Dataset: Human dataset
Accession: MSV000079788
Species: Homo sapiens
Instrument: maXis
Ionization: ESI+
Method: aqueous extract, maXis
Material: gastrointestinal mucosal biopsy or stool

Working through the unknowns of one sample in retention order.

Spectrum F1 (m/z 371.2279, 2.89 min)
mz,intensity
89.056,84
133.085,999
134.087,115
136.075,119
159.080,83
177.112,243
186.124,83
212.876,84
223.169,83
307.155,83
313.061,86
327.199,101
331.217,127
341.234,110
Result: Tentative composition C16H35O9+. A better scan would help confirm this. Estimated probability 0.79.
Annotated peaks: 133.085: C6H13O3+; 159.080: C11H11O+; 177.112: C8H17O4+; 223.169: C14H23O2+; 327.199: C14H31O8+

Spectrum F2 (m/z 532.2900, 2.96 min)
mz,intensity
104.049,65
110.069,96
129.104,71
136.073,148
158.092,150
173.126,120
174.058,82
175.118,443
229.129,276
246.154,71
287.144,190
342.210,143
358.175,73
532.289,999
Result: Tentative composition C22H42N7O6S+. Estimated probability 0.66.
Annotated peaks: 104.049: C7H6N+; 158.092: C6H12N3O2+; 174.058: C7H12NO2S+; 175.118: C6H15N4O2+; 229.129: C9H17N4O3+; 246.154: C9H20N5O3+; 532.289: C22H42N7O6S+ precursor

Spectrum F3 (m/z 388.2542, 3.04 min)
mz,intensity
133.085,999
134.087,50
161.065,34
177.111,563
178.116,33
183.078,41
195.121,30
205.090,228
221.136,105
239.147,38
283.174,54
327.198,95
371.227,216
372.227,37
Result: [M+NH4]+ of C16H34O9; best candidate, uncertain: Octaethylene glycol, OCCOCCOCCOCCOCCOCCOCCOCCO. Estimated probability 0.66.
Annotated peaks: 133.085: C6H13O3+; 177.111: C8H17O4+; 283.174: C12H27O7+; 327.198: C14H31O8+; 371.227: C16H35O9+
Structure candidates for C16H34O9 [M+NH4]+, most likely first: Octaethylene glycol, OCCOCCOCCOCCOCCOCCOCCOCCO (0.66); not listed (0.34)

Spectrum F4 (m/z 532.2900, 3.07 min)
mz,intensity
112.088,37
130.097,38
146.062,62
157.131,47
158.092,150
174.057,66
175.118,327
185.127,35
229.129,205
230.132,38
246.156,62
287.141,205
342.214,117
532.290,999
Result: Tentative composition C22H42N7O6S+. Estimated probability 0.66.
Annotated peaks: 130.097: C5H12N3O+; 146.062: C6H12NOS+; 158.092: C6H12N3O2+; 174.057: C7H12NO2S+; 175.118: C6H15N4O2+; 185.127: C9H17N2O2+; 229.129: C9H17N4O3+; 246.156: C9H20N5O3+; 532.290: C22H42N7O6S+ precursor

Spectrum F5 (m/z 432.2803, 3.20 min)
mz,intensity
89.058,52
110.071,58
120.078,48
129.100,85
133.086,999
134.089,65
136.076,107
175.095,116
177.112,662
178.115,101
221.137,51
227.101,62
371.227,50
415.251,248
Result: [M+NH4]+ of C18H38O10, probably Nonaethylene glycol, OCCOCCOCCOCCOCCOCCOCCOCCOCCO. Likely class: Organooxygen compounds. Estimated probability 0.74.
Annotated peaks: 89.058: C4H9O2+; 133.086: C6H13O3+; 175.095: C8H15O4+; 177.112: C8H17O4+; 221.137: C10H21O5+; 371.227: C16H35O9+; 415.251: C18H39O10+
Structure candidates for C18H38O10 [M+NH4]+, most likely first: Nonaethylene glycol, OCCOCCOCCOCCOCCOCCOCCOCCOCCO (0.74); not listed (0.26)

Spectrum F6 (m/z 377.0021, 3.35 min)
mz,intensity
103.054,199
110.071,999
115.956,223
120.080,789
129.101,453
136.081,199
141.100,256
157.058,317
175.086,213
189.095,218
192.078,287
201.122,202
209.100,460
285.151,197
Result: Low-mass fragments fit 120.080 C8H10N+, 103.054 C8H7+. No formula scored well. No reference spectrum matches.

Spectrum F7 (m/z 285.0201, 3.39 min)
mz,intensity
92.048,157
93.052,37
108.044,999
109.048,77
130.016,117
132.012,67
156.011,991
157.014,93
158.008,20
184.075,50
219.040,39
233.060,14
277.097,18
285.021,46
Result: [M+H]+ of C10H9ClN4O2S, probably Sulfachloropyridazine, Nc1ccc(S(=O)(=O)Nc2ccc(Cl)nn2)cc1. Estimated probability 0.77.
Annotated peaks: 92.048: C6H6N+; 108.044: C6H6NO+; 130.016: C4H5ClN3+; 132.012: C4H6NO2S+; 156.011: C6H6NO2S+; 285.021: C10H10ClN4O2S+ precursor
Structure candidates for C10H9ClN4O2S [M+H]+, most likely first: Sulfachloropyridazine, Nc1ccc(S(=O)(=O)Nc2ccc(Cl)nn2)cc1 (0.77); Sulfaclozine, Nc1ccc(S(=O)(=O)Nc2cncc(Cl)n2)cc1 (0.04); not listed (0.19)

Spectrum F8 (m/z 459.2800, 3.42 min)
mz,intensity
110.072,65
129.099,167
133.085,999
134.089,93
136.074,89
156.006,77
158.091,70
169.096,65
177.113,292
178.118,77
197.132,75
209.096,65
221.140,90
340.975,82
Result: [M+H]+ of C20H42O11, probably decaethylene glycol, OCCOCCOCCOCCOCCOCCOCCOCCOCCOCCO. Estimated probability 0.80.
Annotated peaks: 133.085: C6H13O3+; 177.113: C8H17O4+; 197.132: C15H17+; 209.096: C15H13O+
Structure candidates for C20H42O11 [M+H]+, most likely first: decaethylene glycol, OCCOCCOCCOCCOCCOCCOCCOCCOCCOCCO (0.80); not listed (0.20)

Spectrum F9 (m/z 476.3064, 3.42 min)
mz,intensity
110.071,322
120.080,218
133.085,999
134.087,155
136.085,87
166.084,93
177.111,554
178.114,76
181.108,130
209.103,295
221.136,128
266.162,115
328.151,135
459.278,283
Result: Tentative composition C20H46NO11+. Estimated probability 0.76.
Annotated peaks: 133.085: C6H13O3+; 177.111: C8H17O4+; 221.136: C10H21O5+; 459.278: C20H43O11+

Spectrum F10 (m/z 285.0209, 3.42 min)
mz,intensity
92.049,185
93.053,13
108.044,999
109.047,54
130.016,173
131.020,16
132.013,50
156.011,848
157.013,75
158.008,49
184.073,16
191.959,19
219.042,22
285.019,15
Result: [M+H]+ of C10H9ClN4O2S, probably Sulfachloropyridazine, Nc1ccc(S(=O)(=O)Nc2ccc(Cl)nn2)cc1. Estimated probability 0.78.
Annotated peaks: 92.049: C6H6N+; 108.044: C6H6NO+; 130.016: C4H5ClN3+; 156.011: C6H6NO2S+; 285.019: C10H10ClN4O2S+ precursor
Structure candidates for C10H9ClN4O2S [M+H]+, most likely first: Sulfachloropyridazine, Nc1ccc(S(=O)(=O)Nc2ccc(Cl)nn2)cc1 (0.78); Sulfaclozine, Nc1ccc(S(=O)(=O)Nc2cncc(Cl)n2)cc1 (0.04); not listed (0.18)

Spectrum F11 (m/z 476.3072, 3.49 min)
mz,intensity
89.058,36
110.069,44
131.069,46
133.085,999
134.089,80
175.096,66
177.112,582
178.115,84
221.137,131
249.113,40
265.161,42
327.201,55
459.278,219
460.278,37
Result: [M+NH4]+ of C20H42O11, probably decaethylene glycol, OCCOCCOCCOCCOCCOCCOCCOCCOCCOCCO. Estimated probability 0.75.
Annotated peaks: 131.069: C6H11O3+; 133.085: C6H13O3+; 175.096: C8H15O4+; 177.112: C8H17O4+; 221.137: C10H21O5+; 249.113: C14H17O4+; 327.201: C14H31O8+; 459.278: C20H43O11+
Structure candidates for C20H42O11 [M+NH4]+, most likely first: decaethylene glycol, OCCOCCOCCOCCOCCOCCOCCOCCOCCOCCO (0.75); not listed (0.25)

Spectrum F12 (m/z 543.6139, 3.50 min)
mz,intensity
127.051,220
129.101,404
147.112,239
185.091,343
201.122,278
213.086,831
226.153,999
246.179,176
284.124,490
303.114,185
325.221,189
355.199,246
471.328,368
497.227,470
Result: No formula scored well. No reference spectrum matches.

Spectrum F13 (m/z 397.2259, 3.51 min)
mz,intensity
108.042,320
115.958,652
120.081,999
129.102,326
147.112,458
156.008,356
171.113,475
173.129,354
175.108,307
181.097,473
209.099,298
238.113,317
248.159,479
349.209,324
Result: Low-mass fragments fit 147.112 C6H15N2O2+, 120.081 C8H10N+. No formula scored well. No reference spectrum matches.

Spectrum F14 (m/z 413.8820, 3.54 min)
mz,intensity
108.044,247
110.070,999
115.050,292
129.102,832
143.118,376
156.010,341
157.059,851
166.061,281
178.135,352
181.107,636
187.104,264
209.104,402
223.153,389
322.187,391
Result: Low-mass fragments fit 143.118 C7H15N2O+. No formula scored well. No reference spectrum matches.

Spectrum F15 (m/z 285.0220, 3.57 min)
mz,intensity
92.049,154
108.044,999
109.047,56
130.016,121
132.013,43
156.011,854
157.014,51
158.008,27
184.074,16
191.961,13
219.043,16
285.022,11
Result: Likely Sulfachloropyridazine, Nc1ccc(S(=O)(=O)Nc2ccc(Cl)nn2)cc1 or a close isomer (C10H9ClN4O2S, [M+H]+). Estimated probability 0.87.
Annotated peaks: 92.049: C6H6N+; 108.044: C6H6NO+; 130.016: C4H5ClN3+; 156.011: C6H6NO2S+; 285.022: C10H10ClN4O2S+ precursor
Structure candidates for C10H9ClN4O2S [M+H]+, most likely first: Sulfachloropyridazine, Nc1ccc(S(=O)(=O)Nc2ccc(Cl)nn2)cc1 (0.40); Sulfaclozine, Nc1ccc(S(=O)(=O)Nc2cncc(Cl)n2)cc1 (0.06); not listed (0.54)

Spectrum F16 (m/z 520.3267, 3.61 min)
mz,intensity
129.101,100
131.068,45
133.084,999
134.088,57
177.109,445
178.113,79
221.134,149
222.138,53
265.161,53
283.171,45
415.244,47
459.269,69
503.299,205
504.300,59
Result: Composition C22H50NO12+; not identified further. A better scan would help confirm this. Much of the strong signal is not assigned to this ion.

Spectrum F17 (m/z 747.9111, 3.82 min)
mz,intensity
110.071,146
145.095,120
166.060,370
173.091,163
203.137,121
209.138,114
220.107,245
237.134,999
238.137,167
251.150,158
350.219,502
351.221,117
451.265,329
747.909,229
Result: Low-mass fragments fit 145.095 C6H13N2O2+. No formula scored well. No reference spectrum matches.

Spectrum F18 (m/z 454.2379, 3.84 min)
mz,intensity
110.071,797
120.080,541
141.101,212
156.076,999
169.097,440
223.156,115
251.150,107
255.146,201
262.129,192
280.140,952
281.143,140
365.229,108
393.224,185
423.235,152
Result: Low-mass fragments fit 120.080 C8H10N+. Ranked ion formulas (unconfirmed): C18H36N3O10+ (score 0.13, explains 93%). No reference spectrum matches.

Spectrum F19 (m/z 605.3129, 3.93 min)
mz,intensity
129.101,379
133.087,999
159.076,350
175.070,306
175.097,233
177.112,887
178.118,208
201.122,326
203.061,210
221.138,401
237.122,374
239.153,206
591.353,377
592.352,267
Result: No formula scored well. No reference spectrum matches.

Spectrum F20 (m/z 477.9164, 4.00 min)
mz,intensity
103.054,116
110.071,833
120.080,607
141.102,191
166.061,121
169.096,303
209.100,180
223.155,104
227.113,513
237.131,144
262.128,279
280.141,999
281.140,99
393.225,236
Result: Low-mass fragments fit 120.080 C8H10N+, 103.054 C8H7+. No formula scored well. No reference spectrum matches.

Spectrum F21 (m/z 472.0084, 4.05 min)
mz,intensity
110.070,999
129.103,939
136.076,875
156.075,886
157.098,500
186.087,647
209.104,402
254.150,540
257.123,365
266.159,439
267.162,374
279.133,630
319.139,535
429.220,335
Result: Low-mass fragments fit 129.103 C6H13N2O+. No formula scored well. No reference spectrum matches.

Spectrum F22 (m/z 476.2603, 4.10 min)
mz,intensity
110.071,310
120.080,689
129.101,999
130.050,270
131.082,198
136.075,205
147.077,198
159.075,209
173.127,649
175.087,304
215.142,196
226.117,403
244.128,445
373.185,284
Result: Low-mass fragments fit 130.050 C5H8NO3+, 120.080 C8H10N+. No formula scored well. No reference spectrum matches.

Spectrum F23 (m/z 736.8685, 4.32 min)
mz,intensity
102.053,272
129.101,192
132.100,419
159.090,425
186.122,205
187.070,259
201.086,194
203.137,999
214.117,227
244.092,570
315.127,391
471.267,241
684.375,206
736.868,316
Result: Low-mass fragments fit 102.053 C4H8NO2+. No formula scored well. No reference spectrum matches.

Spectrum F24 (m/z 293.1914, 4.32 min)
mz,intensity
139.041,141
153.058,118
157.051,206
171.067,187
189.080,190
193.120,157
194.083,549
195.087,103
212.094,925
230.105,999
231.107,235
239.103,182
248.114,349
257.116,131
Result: No formula scored well. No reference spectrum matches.

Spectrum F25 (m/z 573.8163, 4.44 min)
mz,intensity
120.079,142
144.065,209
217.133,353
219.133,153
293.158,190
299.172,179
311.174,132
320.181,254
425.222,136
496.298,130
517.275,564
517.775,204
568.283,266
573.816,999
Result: Low-mass fragments fit 144.065 C6H10NO3+. No formula scored well. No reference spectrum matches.

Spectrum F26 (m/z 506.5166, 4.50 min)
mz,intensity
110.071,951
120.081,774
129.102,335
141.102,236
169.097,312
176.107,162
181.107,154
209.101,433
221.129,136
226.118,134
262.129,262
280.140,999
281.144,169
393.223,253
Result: Low-mass fragments fit 120.081 C8H10N+. No formula scored well. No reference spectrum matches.

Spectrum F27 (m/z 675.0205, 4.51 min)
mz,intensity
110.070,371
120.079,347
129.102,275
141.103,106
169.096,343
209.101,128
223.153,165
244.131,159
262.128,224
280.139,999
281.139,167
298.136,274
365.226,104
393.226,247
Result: Low-mass fragments fit 141.103 C7H13N2O+. No formula scored well. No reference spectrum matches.

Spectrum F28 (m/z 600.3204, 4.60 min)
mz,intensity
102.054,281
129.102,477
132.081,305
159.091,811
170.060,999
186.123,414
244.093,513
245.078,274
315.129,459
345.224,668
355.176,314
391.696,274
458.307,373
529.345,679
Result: Low-mass fragments fit 132.081 C9H10N+, 102.054 C4H8NO2+. No formula scored well. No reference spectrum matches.

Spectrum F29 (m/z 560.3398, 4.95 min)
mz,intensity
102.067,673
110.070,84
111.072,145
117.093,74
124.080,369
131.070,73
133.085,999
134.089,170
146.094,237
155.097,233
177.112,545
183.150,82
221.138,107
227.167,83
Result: No formula scored well. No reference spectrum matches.
